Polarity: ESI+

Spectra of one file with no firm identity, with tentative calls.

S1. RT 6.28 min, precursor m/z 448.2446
[[380.1825, 100%] <C19H22N7O2+ (C5H8 lost)>,[448.2450, 22%] <precursor>]
ID: Likely Palbociclib, CC(=O)c1c(C)c2cnc(Nc3ccc(N4CCNCC4)cn3)nc2n(C2CCCC2)c1=O (C24H29N7O2, [M+H]+). A better scan would help confirm this.
Ranked candidates for C24H29N7O2 [M+H]+: Palbociclib, CC(=O)c1c(C)c2cnc(Nc3ccc(N4CCNCC4)cn3)nc2n(C2CCCC2)c1=O: 0.85; something else: 0.15

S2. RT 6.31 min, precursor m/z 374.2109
[[56.0497, 4%],[58.0653, 100%] <C3H8N+>,[91.0542, 3%],[107.0491, 3%],[129.0698, 9%] <C10H9+>,[145.0646, 7%] <C10H9O+>,[152.1068, 2%]]
ID: Likely Endoxifen, CCC(=C(c1ccc(O)cc1)c1ccc(OCCNC)cc1)c1ccccc1 (C25H27NO2, [M+H]+). Likely class: Stilbenes.
Ranked candidates for C25H27NO2 [M+H]+: Endoxifen, CCC(=C(c1ccc(O)cc1)c1ccc(OCCNC)cc1)c1ccccc1: 0.84; CCC(=C(c1ccccc1)c1ccc(OCCNC)cc1)c1ccc(O)cc1: 0.07; something else: 0.09

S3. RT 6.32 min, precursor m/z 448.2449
[[380.1826, 100%] <C19H22N7O2+ (C5H8 lost)>,[448.2450, 21%] <precursor>]
ID: Likely Palbociclib, CC(=O)c1c(C)c2cnc(Nc3ccc(N4CCNCC4)cn3)nc2n(C2CCCC2)c1=O (C24H29N7O2, [M+H]+). Likely class: Diazinanes. A better scan would help confirm this.
Ranked candidates for C24H29N7O2 [M+H]+: Palbociclib, CC(=O)c1c(C)c2cnc(Nc3ccc(N4CCNCC4)cn3)nc2n(C2CCCC2)c1=O: 0.85; something else: 0.15

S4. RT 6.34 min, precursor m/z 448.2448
[[380.1825, 100%] <C19H22N7O2+ (C5H8 lost)>,[448.2449, 20%] <precursor>]
ID: Likely Palbociclib, CC(=O)c1c(C)c2cnc(Nc3ccc(N4CCNCC4)cn3)nc2n(C2CCCC2)c1=O (C24H29N7O2, [M+H]+). Likely class: Diazinanes. A better scan would help confirm this.
Ranked candidates for C24H29N7O2 [M+H]+: Palbociclib, CC(=O)c1c(C)c2cnc(Nc3ccc(N4CCNCC4)cn3)nc2n(C2CCCC2)c1=O: 0.85; something else: 0.15

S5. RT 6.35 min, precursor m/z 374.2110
[[56.0497, 4%],[58.0653, 100%] <C3H8N+>,[91.0542, 3%],[107.0491, 3%],[129.0698, 9%] <C10H9+>,[145.0647, 7%] <C10H9O+>,[152.1069, 2%],[194.0724, 2%],[301.1218, 2%]]
ID: Likely Endoxifen, CCC(=C(c1ccc(O)cc1)c1ccc(OCCNC)cc1)c1ccccc1 (C25H27NO2, [M+H]+). Likely class: Stilbenes.
Ranked candidates for C25H27NO2 [M+H]+: Endoxifen, CCC(=C(c1ccc(O)cc1)c1ccc(OCCNC)cc1)c1ccccc1: 0.84; CCC(=C(c1ccccc1)c1ccc(OCCNC)cc1)c1ccc(O)cc1: 0.07; something else: 0.09

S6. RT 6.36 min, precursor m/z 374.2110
[[56.0497, 3%],[58.0653, 100%] <C3H8N+>,[129.0697, 6%] <C10H9+>,[145.0647, 5%] <C10H9O+>,[152.1068, 5%] <C9H14NO+ (*c1ccc(OCCNC)cc1)>,[223.1114, 6%] <C16H15O+ (*C(=C(CC)c1ccccc1)c1ccc(O)cc1)>,[316.1459, 2%],[374.2116, 3%] <precursor>]
ID: Likely Endoxifen, CCC(=C(c1ccc(O)cc1)c1ccc(OCCNC)cc1)c1ccccc1 (C25H27NO2, [M+H]+).
Ranked candidates for C25H27NO2 [M+H]+: Endoxifen, CCC(=C(c1ccc(O)cc1)c1ccc(OCCNC)cc1)c1ccccc1: 0.84; CCC(=C(c1ccccc1)c1ccc(OCCNC)cc1)c1ccc(O)cc1: 0.07; something else: 0.09

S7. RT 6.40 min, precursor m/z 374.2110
[[56.0497, 2%],[58.0654, 100%] <C3H8N+>,[129.0697, 7%] <C10H9+>,[145.0646, 5%] <C10H9O+>,[152.1068, 5%] <C9H14NO+ (*c1ccc(OCCNC)cc1)>,[223.1115, 6%] <C16H15O+ (*C(=C(CC)c1ccccc1)c1ccc(O)cc1)>,[316.1454, 2%],[374.2121, 2%] <precursor>]
ID: Likely Endoxifen, CCC(=C(c1ccc(O)cc1)c1ccc(OCCNC)cc1)c1ccccc1 (C25H27NO2, [M+H]+). Likely class: Stilbenes.
Ranked candidates for C25H27NO2 [M+H]+: Endoxifen, CCC(=C(c1ccc(O)cc1)c1ccc(OCCNC)cc1)c1ccccc1: 0.84; CCC(=C(c1ccccc1)c1ccc(OCCNC)cc1)c1ccc(O)cc1: 0.07; something else: 0.09

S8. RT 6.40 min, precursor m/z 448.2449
[[380.1826, 100%] <C19H22N7O2+ (C5H8 lost)>,[448.2452, 22%] <precursor>]
ID: Likely Palbociclib, CC(=O)c1c(C)c2cnc(Nc3ccc(N4CCNCC4)cn3)nc2n(C2CCCC2)c1=O (C24H29N7O2, [M+H]+). Likely class: Diazinanes. A better scan would help confirm this.
Ranked candidates for C24H29N7O2 [M+H]+: Palbociclib, CC(=O)c1c(C)c2cnc(Nc3ccc(N4CCNCC4)cn3)nc2n(C2CCCC2)c1=O: 0.85; something else: 0.15

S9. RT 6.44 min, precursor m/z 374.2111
[[56.0498, 3%],[58.0654, 100%] <C3H8N+>,[129.0697, 6%] <C10H9+>,[145.0647, 4%] <C10H9O+>,[152.1069, 4%] <C9H14NO+ (*c1ccc(OCCNC)cc1)>,[223.1116, 5%] <C16H15O+ (*C(=C(CC)c1ccccc1)c1ccc(O)cc1)>,[316.1464, 2%]]
ID: Likely Endoxifen, CCC(=C(c1ccc(O)cc1)c1ccc(OCCNC)cc1)c1ccccc1 (C25H27NO2, [M+H]+). Likely class: Stilbenes.
Ranked candidates for C25H27NO2 [M+H]+: Endoxifen, CCC(=C(c1ccc(O)cc1)c1ccc(OCCNC)cc1)c1ccccc1: 0.84; CCC(=C(c1ccccc1)c1ccc(OCCNC)cc1)c1ccc(O)cc1: 0.07; something else: 0.09

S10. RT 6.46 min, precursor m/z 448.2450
[[380.1824, 100%] <C19H22N7O2+ (C5H8 lost)>,[448.2450, 22%] <precursor>]
ID: Likely Palbociclib, CC(=O)c1c(C)c2cnc(Nc3ccc(N4CCNCC4)cn3)nc2n(C2CCCC2)c1=O (C24H29N7O2, [M+H]+). Likely class: Diazinanes. A better scan would help confirm this.
Ranked candidates for C24H29N7O2 [M+H]+: Palbociclib, CC(=O)c1c(C)c2cnc(Nc3ccc(N4CCNCC4)cn3)nc2n(C2CCCC2)c1=O: 0.85; something else: 0.15

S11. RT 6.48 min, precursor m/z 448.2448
[[380.1826, 100%] <C19H22N7O2+ (C5H8 lost)>,[448.2451, 24%] <precursor>]
ID: Likely Palbociclib, CC(=O)c1c(C)c2cnc(Nc3ccc(N4CCNCC4)cn3)nc2n(C2CCCC2)c1=O (C24H29N7O2, [M+H]+). A better scan would help confirm this.
Ranked candidates for C24H29N7O2 [M+H]+: Palbociclib, CC(=O)c1c(C)c2cnc(Nc3ccc(N4CCNCC4)cn3)nc2n(C2CCCC2)c1=O: 0.85; something else: 0.15

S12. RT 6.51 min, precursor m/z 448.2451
[[380.1826, 100%] <C19H22N7O2+ (C5H8 lost)>,[448.2446, 24%] <precursor>]
ID: Likely Palbociclib, CC(=O)c1c(C)c2cnc(Nc3ccc(N4CCNCC4)cn3)nc2n(C2CCCC2)c1=O (C24H29N7O2, [M+H]+). Likely class: Diazinanes.
Ranked candidates for C24H29N7O2 [M+H]+: Palbociclib, CC(=O)c1c(C)c2cnc(Nc3ccc(N4CCNCC4)cn3)nc2n(C2CCCC2)c1=O: 0.77; CC(=O)c1c(C)c2cnc(Nc3cnc(N4CCNCC4)cn3)cc2n(C2CCCC2)c1=O: 0.05; something else: 0.18

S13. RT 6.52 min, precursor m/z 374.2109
[[56.0497, 7%] <C3H6N+>,[58.0653, 100%] <C3H8N+>,[91.0541, 6%] <C7H7+>,[107.0490, 4%] <C7H7O+>,[128.0620, 2%],[129.0697, 8%] <C10H9+>,[145.0649, 4%],[155.0599, 2%],[194.0721, 2%],[207.0808, 4%]]
ID: Likely Endoxifen, CCC(=C(c1ccc(O)cc1)c1ccc(OCCNC)cc1)c1ccccc1 (C25H27NO2, [M+H]+).
Ranked candidates for C25H27NO2 [M+H]+: Endoxifen, CCC(=C(c1ccc(O)cc1)c1ccc(OCCNC)cc1)c1ccccc1: 0.83; CCC(=C(c1ccccc1)c1ccc(OCCNC)cc1)c1ccc(O)cc1: 0.07; something else: 0.10

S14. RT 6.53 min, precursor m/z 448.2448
[[380.1824, 100%] <C19H22N7O2+ (C5H8 lost)>,[448.2449, 22%] <precursor>]
ID: Likely Palbociclib, CC(=O)c1c(C)c2cnc(Nc3ccc(N4CCNCC4)cn3)nc2n(C2CCCC2)c1=O (C24H29N7O2, [M+H]+). Likely class: Diazinanes. A better scan would help confirm this.
Ranked candidates for C24H29N7O2 [M+H]+: Palbociclib, CC(=O)c1c(C)c2cnc(Nc3ccc(N4CCNCC4)cn3)nc2n(C2CCCC2)c1=O: 0.85; something else: 0.15

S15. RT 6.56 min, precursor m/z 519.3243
[[91.0542, 13%] <C7H7+ benzyl/tropylium>,[133.1011, 63%] <C10H13+>,[135.0804, 21%] <C9H11O+>,[161.1322, 8%] <C12H17+ (*c1c(C(C)C)cccc1C(C)C)>,[175.1480, 25%] <C13H19+>,[217.1953, 10%] <C16H25+ (*Cc1c(C(C)C)cc(C(C)C)cc1C(C)C)>,[292.0636, 33%] <C14H14NO4S+>,[334.1104, 100%] <C17H20NO4S+ (C12H27N lost)>,[376.1574, 88%] <C20H26NO4S+ (C9H21N lost)>,[418.2049, 10%] <C23H32NO4S+ (C6H15N lost)>]
ID: Likely Avasimibe, CC(C)c1cc(C(C)C)c(CC(=O)NS(=O)(=O)Oc2c(C(C)C)cccc2C(C)C)c(C(C)C)c1 (C29H43NO4S, [M+NH4]+). Likely class: Prenol lipids.
Ranked candidates for C29H43NO4S [M+NH4]+: Avasimibe, CC(C)c1cc(C(C)C)c(CC(=O)NS(=O)(=O)Oc2c(C(C)C)cccc2C(C)C)c(C(C)C)c1: 0.85; CC(C)c1cc(C(C)C)c(OS(=O)(=O)NC(=O)Cc2c(C(C)C)cccc2C(C)C)c(C(C)C)c1: 0.06; something else: 0.09

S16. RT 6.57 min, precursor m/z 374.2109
[[56.0497, 7%] <C3H6N+>,[58.0653, 100%] <C3H8N+>,[91.0541, 5%] <C7H7+>,[107.0491, 5%] <C7H7O+>,[128.0621, 2%],[129.0698, 7%] <C10H9+>,[145.0642, 4%],[155.0606, 2%],[207.0802, 4%]]
ID: Likely Endoxifen, CCC(=C(c1ccc(O)cc1)c1ccc(OCCNC)cc1)c1ccccc1 (C25H27NO2, [M+H]+). Likely class: Stilbenes.
Ranked candidates for C25H27NO2 [M+H]+: Endoxifen, CCC(=C(c1ccc(O)cc1)c1ccc(OCCNC)cc1)c1ccccc1: 0.83; CCC(=C(c1ccccc1)c1ccc(OCCNC)cc1)c1ccc(O)cc1: 0.07; something else: 0.10

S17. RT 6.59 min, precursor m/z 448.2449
[[380.1825, 100%] <C19H22N7O2+ (C5H8 lost)>,[448.2455, 21%] <precursor>]
ID: Likely Palbociclib, CC(=O)c1c(C)c2cnc(Nc3ccc(N4CCNCC4)cn3)nc2n(C2CCCC2)c1=O (C24H29N7O2, [M+H]+). Likely class: Diazinanes. A better scan would help confirm this.
Ranked candidates for C24H29N7O2 [M+H]+: Palbociclib, CC(=O)c1c(C)c2cnc(Nc3ccc(N4CCNCC4)cn3)nc2n(C2CCCC2)c1=O: 0.85; something else: 0.15

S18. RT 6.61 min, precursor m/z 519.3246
[[91.0544, 5%] <C7H7+ benzyl/tropylium>,[133.1012, 57%] <C10H13+>,[135.0801, 21%] <C9H11O+>,[161.1328, 11%] <C12H17+ (*c1c(C(C)C)cccc1C(C)C)>,[175.1475, 19%] <C13H19+>,[217.1949, 5%] <C16H25+ (*Cc1c(C(C)C)cc(C(C)C)cc1C(C)C)>,[292.0636, 33%] <C14H14NO4S+>,[334.1101, 100%] <C17H20NO4S+ (C12H27N lost)>,[376.1577, 76%] <C20H26NO4S+ (C9H21N lost)>,[418.2036, 6%] <C23H32NO4S+ (C6H15N lost)>]
ID: Likely Avasimibe, CC(C)c1cc(C(C)C)c(CC(=O)NS(=O)(=O)Oc2c(C(C)C)cccc2C(C)C)c(C(C)C)c1 (C29H43NO4S, [M+NH4]+). Likely class: Prenol lipids.
Ranked candidates for C29H43NO4S [M+NH4]+: Avasimibe, CC(C)c1cc(C(C)C)c(CC(=O)NS(=O)(=O)Oc2c(C(C)C)cccc2C(C)C)c(C(C)C)c1: 0.85; CC(C)c1cc(C(C)C)c(OS(=O)(=O)NC(=O)Cc2c(C(C)C)cccc2C(C)C)c(C(C)C)c1: 0.06; something else: 0.09

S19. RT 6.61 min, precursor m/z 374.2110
[[56.0497, 2%],[58.0654, 100%] <C3H8N+>,[129.0698, 6%] <C10H9+>,[145.0647, 4%] <C10H9O+>,[152.1068, 5%] <C9H14NO+ (*c1ccc(OCCNC)cc1)>,[223.1116, 5%] <C16H15O+ (*C(=C(CC)c1ccccc1)c1ccc(O)cc1)>,[374.2123, 2%] <precursor>]
ID: Likely Endoxifen, CCC(=C(c1ccc(O)cc1)c1ccc(OCCNC)cc1)c1ccccc1 (C25H27NO2, [M+H]+). Likely class: Stilbenes.
Ranked candidates for C25H27NO2 [M+H]+: Endoxifen, CCC(=C(c1ccc(O)cc1)c1ccc(OCCNC)cc1)c1ccccc1: 0.84; CCC(=C(c1ccccc1)c1ccc(OCCNC)cc1)c1ccc(O)cc1: 0.07; something else: 0.09

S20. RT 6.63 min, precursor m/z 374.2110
[[56.0498, 6%] <C3H6N+>,[58.0654, 100%] <C3H8N+>,[91.0543, 4%],[107.0489, 5%] <C7H7O+>,[128.0620, 3%],[129.0696, 7%] <C10H9+>,[145.0646, 4%] <C10H9O+>,[155.0602, 2%],[194.0724, 3%],[207.0801, 3%]]
ID: Likely Endoxifen, CCC(=C(c1ccc(O)cc1)c1ccc(OCCNC)cc1)c1ccccc1 (C25H27NO2, [M+H]+). Likely class: Stilbenes.
Ranked candidates for C25H27NO2 [M+H]+: Endoxifen, CCC(=C(c1ccc(O)cc1)c1ccc(OCCNC)cc1)c1ccccc1: 0.83; CCC(=C(c1ccccc1)c1ccc(OCCNC)cc1)c1ccc(O)cc1: 0.07; something else: 0.10

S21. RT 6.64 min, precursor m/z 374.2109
[[56.0497, 2%],[58.0654, 100%] <C3H8N+>,[129.0697, 6%] <C10H9+>,[145.0646, 4%],[152.1071, 4%],[223.1114, 6%] <C16H15O+ (*C(=C(CC)c1ccccc1)c1ccc(O)cc1)>,[316.1450, 3%],[374.2102, 2%] <precursor>]
ID: Likely Endoxifen, CCC(=C(c1ccc(O)cc1)c1ccc(OCCNC)cc1)c1ccccc1 (C25H27NO2, [M+H]+). Likely class: Stilbenes.
Ranked candidates for C25H27NO2 [M+H]+: Endoxifen, CCC(=C(c1ccc(O)cc1)c1ccc(OCCNC)cc1)c1ccccc1: 0.84; CCC(=C(c1ccccc1)c1ccc(OCCNC)cc1)c1ccc(O)cc1: 0.07; something else: 0.09

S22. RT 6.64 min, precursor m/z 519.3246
[[91.0542, 16%] <C7H7+ benzyl/tropylium>,[133.1010, 55%] <C10H13+>,[135.0804, 18%] <C9H11O+>,[175.1475, 19%] <C13H19+>,[292.0627, 43%] <C14H14NO4S+>,[334.1105, 100%] <C17H20NO4S+ (C12H27N lost)>,[352.8595, 6%],[376.1577, 87%] <C20H26NO4S+ (C9H21N lost)>,[382.9788, 5%],[418.2038, 5%] <C23H32NO4S+ (C6H15N lost)>]
ID: Likely Avasimibe, CC(C)c1cc(C(C)C)c(CC(=O)NS(=O)(=O)Oc2c(C(C)C)cccc2C(C)C)c(C(C)C)c1 (C29H43NO4S, [M+NH4]+). Likely class: Prenol lipids.
Ranked candidates for C29H43NO4S [M+NH4]+: Avasimibe, CC(C)c1cc(C(C)C)c(CC(=O)NS(=O)(=O)Oc2c(C(C)C)cccc2C(C)C)c(C(C)C)c1: 0.85; CC(C)c1cc(C(C)C)c(OS(=O)(=O)NC(=O)Cc2c(C(C)C)cccc2C(C)C)c(C(C)C)c1: 0.06; something else: 0.09

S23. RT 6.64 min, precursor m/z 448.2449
[[380.1826, 100%] <C19H22N7O2+ (C5H8 lost)>,[448.2445, 20%] <precursor>]
ID: Likely Palbociclib, CC(=O)c1c(C)c2cnc(Nc3ccc(N4CCNCC4)cn3)nc2n(C2CCCC2)c1=O (C24H29N7O2, [M+H]+). Likely class: Diazinanes. A better scan would help confirm this.
Ranked candidates for C24H29N7O2 [M+H]+: Palbociclib, CC(=O)c1c(C)c2cnc(Nc3ccc(N4CCNCC4)cn3)nc2n(C2CCCC2)c1=O: 0.85; something else: 0.15

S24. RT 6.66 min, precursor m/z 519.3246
[[61.9353, 7%],[133.1011, 66%] <C10H13+>,[135.0805, 27%] <C9H11O+>,[175.1478, 12%] <C13H19+>,[249.8276, 9%],[292.0629, 46%] <C14H14NO4S+>,[334.1105, 98%] <C17H20NO4S+ (C12H27N lost)>,[376.1571, 100%] <C20H26NO4S+ (C9H21N lost)>,[433.0618, 8%]]
ID: Likely Avasimibe, CC(C)c1cc(C(C)C)c(CC(=O)NS(=O)(=O)Oc2c(C(C)C)cccc2C(C)C)c(C(C)C)c1 (C29H43NO4S, [M+NH4]+).
Ranked candidates for C29H43NO4S [M+NH4]+: Avasimibe, CC(C)c1cc(C(C)C)c(CC(=O)NS(=O)(=O)Oc2c(C(C)C)cccc2C(C)C)c(C(C)C)c1: 0.85; CC(C)c1cc(C(C)C)c(OS(=O)(=O)NC(=O)Cc2c(C(C)C)cccc2C(C)C)c(C(C)C)c1: 0.06; something else: 0.09

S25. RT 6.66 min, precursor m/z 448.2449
[[380.1827, 100%] <C19H22N7O2+ (C5H8 lost)>,[448.2449, 22%] <precursor>]
ID: Likely Palbociclib, CC(=O)c1c(C)c2cnc(Nc3ccc(N4CCNCC4)cn3)nc2n(C2CCCC2)c1=O (C24H29N7O2, [M+H]+). Likely class: Diazinanes. A better scan would help confirm this.
Ranked candidates for C24H29N7O2 [M+H]+: Palbociclib, CC(=O)c1c(C)c2cnc(Nc3ccc(N4CCNCC4)cn3)nc2n(C2CCCC2)c1=O: 0.85; something else: 0.15

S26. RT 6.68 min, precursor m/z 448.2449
[[380.1824, 100%] <C19H22N7O2+ (C5H8 lost)>,[448.2450, 20%] <precursor>]
ID: Likely Palbociclib, CC(=O)c1c(C)c2cnc(Nc3ccc(N4CCNCC4)cn3)nc2n(C2CCCC2)c1=O (C24H29N7O2, [M+H]+). Likely class: Diazinanes. A better scan would help confirm this.
Ranked candidates for C24H29N7O2 [M+H]+: Palbociclib, CC(=O)c1c(C)c2cnc(Nc3ccc(N4CCNCC4)cn3)nc2n(C2CCCC2)c1=O: 0.85; something else: 0.15

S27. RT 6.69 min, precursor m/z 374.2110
[[56.0497, 4%],[58.0654, 100%] <C3H8N+>,[107.0490, 3%],[129.0696, 7%] <C10H9+>,[145.0646, 6%] <C10H9O+>,[301.1223, 2%]]
ID: Likely Endoxifen, CCC(=C(c1ccc(O)cc1)c1ccc(OCCNC)cc1)c1ccccc1 (C25H27NO2, [M+H]+). Likely class: Stilbenes.
Ranked candidates for C25H27NO2 [M+H]+: Endoxifen, CCC(=C(c1ccc(O)cc1)c1ccc(OCCNC)cc1)c1ccccc1: 0.84; CCC(=C(c1ccccc1)c1ccc(OCCNC)cc1)c1ccc(O)cc1: 0.07; something else: 0.09

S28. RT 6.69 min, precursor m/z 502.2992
[[91.0542, 43%] <C7H7+>,[95.0493, 8%] <C6H7O+>,[105.0698, 5%] <C8H9+>,[107.0490, 12%] <C7H7O+>,[133.1011, 100%] <C10H13+>,[135.0803, 19%] <C9H11O+>,[174.0216, 15%] <C6H8NO3S+>,[175.1482, 16%] <C13H19+>,[216.0993, 12%],[292.0633, 21%] <C14H14NO4S+>]
ID: [M+H]+ of C29H43NO4S; best candidate, uncertain: Avasimibe, CC(C)c1cc(C(C)C)c(CC(=O)NS(=O)(=O)Oc2c(C(C)C)cccc2C(C)C)c(C(C)C)c1. Likely class: Prenol lipids.
Ranked candidates for C29H43NO4S [M+H]+: Avasimibe, CC(C)c1cc(C(C)C)c(CC(=O)NS(=O)(=O)Oc2c(C(C)C)cccc2C(C)C)c(C(C)C)c1: 0.67; CC(C)c1cc(C(C)C)c(OS(=O)(=O)NC(=O)Cc2c(C(C)C)cccc2C(C)C)c(C(C)C)c1: 0.08; CC(C)c1cccc(C(C)C)c1CC(=O)c1c(C(C)C)cc(C(C)C)c(OS(N)(=O)=O)c1C(C)C: 0.06; something else: 0.19

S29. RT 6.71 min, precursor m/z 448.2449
[[380.1824, 100%] <C19H22N7O2+ (C5H8 lost)>,[448.2448, 21%] <precursor>]
ID: Likely Palbociclib, CC(=O)c1c(C)c2cnc(Nc3ccc(N4CCNCC4)cn3)nc2n(C2CCCC2)c1=O (C24H29N7O2, [M+H]+). Likely class: Diazinanes. A better scan would help confirm this.
Ranked candidates for C24H29N7O2 [M+H]+: Palbociclib, CC(=O)c1c(C)c2cnc(Nc3ccc(N4CCNCC4)cn3)nc2n(C2CCCC2)c1=O: 0.85; something else: 0.15

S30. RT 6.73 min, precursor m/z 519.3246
[[76.9619, 5%],[133.1012, 52%] <C10H13+>,[135.0803, 10%] <C9H11O+>,[175.1481, 21%] <C13H19+>,[292.0633, 33%] <C14H14NO4S+>,[310.2451, 6%],[334.1111, 82%] <C17H20NO4S+ (C12H27N lost)>,[376.1584, 100%] <C20H26NO4S+ (C9H21N lost)>,[388.1204, 5%]]
ID: Likely Avasimibe, CC(C)c1cc(C(C)C)c(CC(=O)NS(=O)(=O)Oc2c(C(C)C)cccc2C(C)C)c(C(C)C)c1 (C29H43NO4S, [M+NH4]+). Likely class: Prenol lipids.
Ranked candidates for C29H43NO4S [M+NH4]+: Avasimibe, CC(C)c1cc(C(C)C)c(CC(=O)NS(=O)(=O)Oc2c(C(C)C)cccc2C(C)C)c(C(C)C)c1: 0.85; CC(C)c1cc(C(C)C)c(OS(=O)(=O)NC(=O)Cc2c(C(C)C)cccc2C(C)C)c(C(C)C)c1: 0.06; something else: 0.09
